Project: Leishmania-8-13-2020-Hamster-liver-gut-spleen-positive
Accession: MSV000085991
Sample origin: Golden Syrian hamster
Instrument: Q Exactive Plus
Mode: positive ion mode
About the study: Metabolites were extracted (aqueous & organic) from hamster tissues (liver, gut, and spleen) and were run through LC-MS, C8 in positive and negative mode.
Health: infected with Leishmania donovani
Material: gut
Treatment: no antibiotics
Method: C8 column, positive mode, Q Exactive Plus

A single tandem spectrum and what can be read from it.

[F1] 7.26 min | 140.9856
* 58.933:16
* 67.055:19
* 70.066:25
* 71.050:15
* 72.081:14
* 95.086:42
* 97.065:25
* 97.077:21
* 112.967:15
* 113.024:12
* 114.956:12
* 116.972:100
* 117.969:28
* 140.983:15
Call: Formula: undetermined. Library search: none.
